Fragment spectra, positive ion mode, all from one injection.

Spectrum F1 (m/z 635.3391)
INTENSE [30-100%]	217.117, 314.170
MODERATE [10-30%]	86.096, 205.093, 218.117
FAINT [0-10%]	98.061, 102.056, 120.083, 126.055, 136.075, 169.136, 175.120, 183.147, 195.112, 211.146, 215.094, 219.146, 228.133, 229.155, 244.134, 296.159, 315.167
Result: Ion C30H47N6O9+, likely [M+H]+ of C30H46N6O9; structure open. A better scan would help confirm this. It comes off at 1.9 min.
Possible structures for C30H46N6O9 [M+H]+ (probability): CC(C)CC(NC(=O)C1CCCN1C(=O)C1CCC(=O)N1)C(=O)N1CCCC1C(=O)N1CCCC1C(=O)NC(C(=O)O)C(C)O (in silico) (11%); not listed (89%)
Annotated peaks: m/z 244.134 C15H18NO2+; m/z 229.155 C11H21N2O3+; m/z 219.146 C8H19N4O3+; m/z 218.117 C13H16NO2+; m/z 215.094 C11H11N4O+; m/z 205.093 C6H13N4O4+; m/z 175.120 C6H15N4O2+; m/z 126.055 C6H8NO2+; m/z 98.061 C5H8NO+; m/z 86.096 C5H12N+

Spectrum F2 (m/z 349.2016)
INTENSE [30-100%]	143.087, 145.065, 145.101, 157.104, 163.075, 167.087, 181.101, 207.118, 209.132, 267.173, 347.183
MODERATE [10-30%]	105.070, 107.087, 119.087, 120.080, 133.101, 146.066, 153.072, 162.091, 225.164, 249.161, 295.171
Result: Losses from the precursor: 3 H2O to 295.171. Low-mass fragments fit 145.101 C11H13+, 133.101 C10H13+, 107.087 C8H11+, 105.070 C8H9+. No confident formula. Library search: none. It comes off at 2.0 min.

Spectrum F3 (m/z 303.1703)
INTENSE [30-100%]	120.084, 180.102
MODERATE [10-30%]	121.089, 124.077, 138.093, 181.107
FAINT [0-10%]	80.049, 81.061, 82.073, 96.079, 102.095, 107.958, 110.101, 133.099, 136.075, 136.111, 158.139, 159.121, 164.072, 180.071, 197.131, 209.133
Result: Best ion formula, uncertain: C17H23N2O3+. It comes off at 2.0 min.
Annotated peaks: m/z 209.133 C16H17+ (loss of CH6N2O3); m/z 180.102 C10H14NO2+ (loss of C7H9NO); m/z 164.072 C9H10NO2+ (loss of C8H13NO); m/z 136.111 C9H14N+ (loss of C8H9NO3); m/z 124.077 C7H10NO+ (loss of C10H13NO2); m/z 121.089 C8H11N+•; m/z 80.049 C5H6N+

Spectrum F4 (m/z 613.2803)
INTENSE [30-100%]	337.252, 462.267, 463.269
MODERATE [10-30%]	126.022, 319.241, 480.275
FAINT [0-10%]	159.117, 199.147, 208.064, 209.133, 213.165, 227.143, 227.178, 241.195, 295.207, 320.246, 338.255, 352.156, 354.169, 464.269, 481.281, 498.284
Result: [M+NH4]+ of C26H45NO10S2; a weak lead is 3-Sulfocholyltaurine, CC(CCC(=O)NCCS(=O)(=O)O)C1CCC2C3C(O)CC4CC(OS(=O)(=O)O)CCC4(C)C3CC(O)C12C or something close to it. It comes off at 2.1 min.
Possible structures for C26H45NO10S2 [M+NH4]+ (probability): 3-Sulfocholyltaurine, CC(CCC(=O)NCCS(=O)(=O)O)C1CCC2C3C(O)CC4CC(OS(=O)(=O)O)CCC4(C)C3CC(O)C12C (28%); CC(CCC(=O)NCCS(=O)(=O)O)C1CCC2C3C(OS(=O)(=O)O)CC4CC(O)CCC4(C)C3CC(O)C12C (14%); CC(CCC(=O)NCCS(=O)(=O)O)C1CCC2C3C(O)CC4CC(O)CCC4(C)C3CC(OS(=O)(=O)O)C12C (in silico) (3%); not listed (55%)
Annotated peaks: m/z 227.143 C16H19O+; m/z 213.165 C16H21+; m/z 208.064 C7H14NO4S+; m/z 199.147 C15H19+; m/z 126.022 C2H8NO3S+

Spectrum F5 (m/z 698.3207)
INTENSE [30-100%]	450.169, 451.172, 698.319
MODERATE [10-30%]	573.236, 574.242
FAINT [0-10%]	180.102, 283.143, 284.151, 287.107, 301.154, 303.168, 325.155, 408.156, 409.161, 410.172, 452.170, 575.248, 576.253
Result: Ion C35H48N5O8S+, likely [M+H]+ of C35H47N5O8S; structure open. It comes off at 2.2 min.
Possible structures for C35H47N5O8S [M+H]+ (probability): C=CC1=C(C)C(Cc2[nH]c(Cc3[nH]c(CC4NC(=O)C(CC)=C4C)c(C)c3CCC(=O)O)c(CCC(=O)NCCS(=O)(=O)O)c2C)NC1=O (in silico) (15%); not listed (85%)
Annotated peaks: m/z 698.319 precursor; m/z 573.236 C28H37N4O7S+ (loss of C7H11NO); m/z 452.170 C25H26NO7+; m/z 180.102 C10H14NO2+

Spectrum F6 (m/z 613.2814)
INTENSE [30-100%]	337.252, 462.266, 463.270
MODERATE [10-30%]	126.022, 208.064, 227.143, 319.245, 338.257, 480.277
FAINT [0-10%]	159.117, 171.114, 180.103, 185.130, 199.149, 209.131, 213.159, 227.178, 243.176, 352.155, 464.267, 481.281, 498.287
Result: [M+NH4]+ of C26H45NO10S2; a weak lead is 3-Sulfocholyltaurine, CC(CCC(=O)NCCS(=O)(=O)O)C1CCC2C3C(O)CC4CC(OS(=O)(=O)O)CCC4(C)C3CC(O)C12C or something close to it. It comes off at 2.2 min.
Possible structures for C26H45NO10S2 [M+NH4]+ (probability): 3-Sulfocholyltaurine, CC(CCC(=O)NCCS(=O)(=O)O)C1CCC2C3C(O)CC4CC(OS(=O)(=O)O)CCC4(C)C3CC(O)C12C (28%); CC(CCC(=O)NCCS(=O)(=O)O)C1CCC2C3C(OS(=O)(=O)O)CC4CC(O)CCC4(C)C3CC(O)C12C (14%); CC(CCC(=O)NCCS(=O)(=O)O)C1CCC2C3C(O)CC4CC(O)CCC4(C)C3CC(OS(=O)(=O)O)C12C (in silico) (3%); not listed (55%)
Annotated peaks: m/z 227.178 C17H23+; m/z 227.143 C16H19O+; m/z 208.064 C7H14NO4S+; m/z 199.149 C15H19+; m/z 185.130 C9H17N2O2+; m/z 180.103 C10H14NO2+; m/z 159.117 C12H15+; m/z 126.022 C2H8NO3S+

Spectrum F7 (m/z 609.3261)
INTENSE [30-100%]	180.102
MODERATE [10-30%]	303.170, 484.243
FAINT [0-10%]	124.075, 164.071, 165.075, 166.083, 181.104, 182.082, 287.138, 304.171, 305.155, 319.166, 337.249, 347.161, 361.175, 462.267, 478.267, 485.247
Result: Ion C33H45N4O7+, likely [M+H]+ of C33H44N4O7; structure open. Class: Tetrapyrroles and derivatives. It comes off at 2.3 min.
Possible structures for C33H44N4O7 [M+H]+ (probability): CCC1=C(C)C(Cc2[nH]c(Cc3[nH]c(CC4NC(=O)C(C)=C4CCO)c(C)c3CCC(=O)O)c(CCC(=O)O)c2C)NC1=O (30%); CC=C1C(=O)NC(Cc2[nH]c(Cc3[nH]c(=CC4NC(=O)C(C)C4CC)c(=CO)c3CCC(=O)O)c(CCC(=O)O)c2C)C1C (4%); CCC1C(=O)NC(Cc2[nH]c(Cc3[nH]c(C=C4NC(=O)C(C)C4CC)c(C)c3CCC(=O)O)c(CCC(=O)O)c2C)C1=CO (4%); not listed (62%)
Annotated peaks: m/z 484.243 C26H34N3O6+ (loss of C7H11NO); m/z 303.170 C17H23N2O3+; m/z 287.138 C16H19N2O3+; m/z 182.082 C9H12NO3+; m/z 180.102 C10H14NO2+; m/z 124.075 C7H10NO+

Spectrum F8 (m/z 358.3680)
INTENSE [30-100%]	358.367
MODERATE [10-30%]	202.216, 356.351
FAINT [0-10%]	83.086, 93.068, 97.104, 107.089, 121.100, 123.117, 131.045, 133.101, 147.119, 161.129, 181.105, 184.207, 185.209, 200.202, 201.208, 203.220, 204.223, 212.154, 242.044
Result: Ion C22H48NO2+, likely [M]+ of C22H48NO2; structure open. It comes off at 2.4 min.
Possible structures for C22H48NO2 [M]+ (probability): C[N+](C)(CCCCCCCCCCO)CCCCCCCCCCO (in silico) (19%); not listed (81%)
Annotated peaks: m/z 358.367 precursor; m/z 202.216 C12H28NO+ (loss of C10H20O); m/z 200.202 C12H26NO+ (loss of C10H22O); m/z 184.207 C12H26N+ (loss of C10H22O2); m/z 83.086 C6H11+

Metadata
Source: Mus musculus
Instrument: impact
Material: feces
Genotype: ApoE knockout
Study: ApoE-Knockout Mice Hypoxia Antibiotics
Tags: Fecal, Mouse, Hypoxia
MassIVE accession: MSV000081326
